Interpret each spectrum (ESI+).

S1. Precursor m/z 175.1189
> 50 %:
175.1191 [C6H15N4O2+ precursor]	116.0709 [C5H10NO2+ (*CCCC(N)C(=O)O)]
20–50 %:
158.0925 [C6H12N3O2+ loss of NH3]	130.0976 [C5H12N3O+ loss of CH3NO]
5–20 %:
112.0873 [C5H10N3+ loss of CH5NO2]	112.0761	157.1086 [C6H13N4O+ loss of H2O]
≤ 5 %:
84.0814 [C5H10N+ loss of CH5N3O2]	115.0869	114.1029	129.1024
Likely Arginine, NC(N)=NCCCC(N)C(=O)O (C6H14N4O2, [M+H]+). It comes off at 0.3 min.
Possible structures for C6H14N4O2 [M+H]+ (probability): Arginine, NC(N)=NCCCC(N)C(=O)O (0.88); not listed (0.12)

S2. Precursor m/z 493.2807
> 50 %:
493.2814 [C28H37N4O4+ precursor]
20–50 %:
150.0585	265.0861 [C17H13O3+]
5–20 %:
133.0320	151.0622	155.1180 [C8H15N2O+]	104.0533	251.0704 [C16H11O3+]	98.0970 [C6H12N+]	229.2025 [C11H25N4O+]	464.2548 [C27H34N3O4+ loss of CH3N]	119.0495 [C8H7O+]	134.0355	120.0573 [C8H8O+•]
Likely formula C28H36N4O4 ([M+H]+, ion C28H37N4O4+). This scan alone may not settle the call. It comes off at 0.4 min.
Possible structures for C28H36N4O4 [M+H]+ (probability): O=C1C2c3cc(ccc3OC2c2ccc(O)cc2)C2CC(O)=NCCCN1CCCCNCCCN2 (0.28); O=C1CC2NCCCNCCCCN(CCCN1)C(=O)C=Cc1ccc(O)c(c1)Oc1ccc2cc1 (0.10); O=C1CC2NCCCNCCCCN(CCCN1)C(=O)C1c3c(cccc32)OC1c1ccc(O)cc1 (0.09); O=C1CC2NCCCCNCCCN(CCCN1)C(=O)C1c3cc2ccc3OC1c1ccc(O)cc1 (0.05); not listed (0.48)

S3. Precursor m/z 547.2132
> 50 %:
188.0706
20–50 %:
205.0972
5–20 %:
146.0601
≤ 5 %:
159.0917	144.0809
Ranked ion formulas (unconfirmed): C23H35N2O13+ (100% of fragment height). If C23H35N2O13+: fragments: 205.0972 C11H13N2O2+, 188.0706 C11H10NO2+, 146.0601 C9H8NO+. It comes off at 0.4 min.

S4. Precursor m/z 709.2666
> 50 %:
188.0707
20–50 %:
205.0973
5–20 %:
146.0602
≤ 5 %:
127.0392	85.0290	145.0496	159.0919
Ranked ion formulas (unconfirmed): C29H45N2O18+ (100% of fragment height). It comes off at 0.4 min.

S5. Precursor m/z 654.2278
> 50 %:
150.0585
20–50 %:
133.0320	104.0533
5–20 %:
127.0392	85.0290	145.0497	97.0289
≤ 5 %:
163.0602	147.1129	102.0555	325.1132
Small ions: 127.0392 C6H7O3+, 97.0289 C5H5O2+, 85.0290 C4H5O2+. It comes off at 0.4 min.

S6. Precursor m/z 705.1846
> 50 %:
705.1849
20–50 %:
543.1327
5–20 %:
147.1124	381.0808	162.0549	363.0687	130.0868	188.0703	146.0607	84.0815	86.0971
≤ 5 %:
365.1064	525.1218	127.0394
Mass differences fit C6H10O5 to 543.1327, C6H12O6 to 525.1218, C12H20O10 to 381.0808. Small ions: 130.0868 C6H12NO2+, 127.0394 C6H7O3+, 86.0971 C5H12N+, 84.0815 C5H10N+. Possible markers: 86.0971 (leucine or isoleucine immonium), 84.0815 (lysine or pipecolate immonium). It comes off at 0.4 min.

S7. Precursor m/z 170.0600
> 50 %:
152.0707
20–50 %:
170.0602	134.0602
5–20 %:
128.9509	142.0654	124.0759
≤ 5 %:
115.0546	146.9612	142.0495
Composition C11H8NO+; not identified further. This ion alone may not settle the call. Some main peaks are unassigned, so the spectrum may be mixed. It comes off at 0.4 min.

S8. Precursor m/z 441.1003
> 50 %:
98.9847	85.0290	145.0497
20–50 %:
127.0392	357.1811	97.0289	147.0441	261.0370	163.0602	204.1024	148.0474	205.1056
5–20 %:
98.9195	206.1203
Mass differences fit C6H12O6 to 261.0370. Small ions: 127.0392 C6H7O3+, 97.0289 C5H5O2+, 85.0290 C4H5O2+. It comes off at 0.4 min.

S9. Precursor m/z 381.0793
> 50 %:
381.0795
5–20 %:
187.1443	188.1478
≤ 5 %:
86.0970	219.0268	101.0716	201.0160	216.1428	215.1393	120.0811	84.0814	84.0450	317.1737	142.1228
Mass differences fit C6H10O5 to 219.0268, C6H12O6 to 201.0160. Small ions: 142.1228 C8H16NO+, 120.0811 C8H10N+, 101.0716 C4H9N2O+, 86.0970 C5H12N+, 84.0814 C5H10N+, 84.0450 C4H6NO+. Possible markers: 86.0970 (leucine or isoleucine immonium). It comes off at 0.4 min.

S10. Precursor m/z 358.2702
> 50 %:
86.0970 [C5H12N+]	199.1806 [C11H23N2O+]
20–50 %:
227.1756 [C12H23N2O2+]
5–20 %:
245.1862 [C12H25N2O3+]	212.0703
≤ 5 %:
184.0763 [C12H10NO+]	156.0811	214.9634	84.0813	132.1021	316.9958
Likely formula C18H35N3O4 ([M+H]+, ion C18H36N3O4+). It comes off at 0.5 min.
Possible structures for C18H35N3O4 [M+H]+ (probability): Leu-leu-leu, CC(C)CC(N)C(=O)NC(CC(C)C)C(=O)NC(CC(C)C)C(=O)O (0.15); Ile-Ile-Ile, CCC(C)C(N)C(=O)NC(C(=O)NC(C(=O)O)C(C)CC)C(C)CC (0.04); not listed (0.81)

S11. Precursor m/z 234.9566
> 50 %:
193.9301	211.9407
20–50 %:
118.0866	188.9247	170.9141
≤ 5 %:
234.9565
Likely inorganic or metal-containing ion. It comes off at 0.6 min.

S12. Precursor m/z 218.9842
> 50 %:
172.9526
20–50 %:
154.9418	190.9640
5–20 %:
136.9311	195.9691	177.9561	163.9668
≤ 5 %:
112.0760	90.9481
Likely inorganic or metal-containing ion. It comes off at 0.8 min.

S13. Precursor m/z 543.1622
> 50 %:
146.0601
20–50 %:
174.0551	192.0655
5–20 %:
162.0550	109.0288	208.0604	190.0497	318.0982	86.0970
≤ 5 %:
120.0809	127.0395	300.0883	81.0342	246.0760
Small ions: 146.0601 C9H8NO+, 109.0288 C6H5O2+, 86.0970 C5H12N+. It comes off at 3.8 min.

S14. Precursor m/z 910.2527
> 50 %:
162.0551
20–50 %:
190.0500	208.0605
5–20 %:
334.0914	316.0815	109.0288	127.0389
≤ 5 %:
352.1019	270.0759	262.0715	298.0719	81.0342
Small ions: 127.0389 C6H7O3+, 109.0288 C6H5O2+. It comes off at 3.9 min.

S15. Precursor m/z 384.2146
> 50 %:
184.0735 [C5H15NO4P+]	104.1074 [C5H14NO+]
20–50 %:
384.2148 [C16H35NO7P+ precursor]
5–20 %:
86.0971 [C5H12N+]	366.2045 [C16H33NO6P+ loss of H2O]	201.1486 [C11H21O3+]	125.0000 [C2H6O4P+]
A weak lead: LPC 8:0, C16H34NO7P, [M+H]+. It comes off at 4.1 min.

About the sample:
Source: Mus musculus
Instrument: Q Exactive
Preparation in this study: Fecal pellets extracted with methanol-water (4:1), sulfadimethoxine internal standard; reverse-phase C18 microflow LC-MS, Q Exactive, ESI positive.
Run details: method: C18 reverse phase, ESI positive, Q Exactive, microflow; material: feces; extract: methanol-water (4:1)
Project: 09182020 Mouse diet study microflow
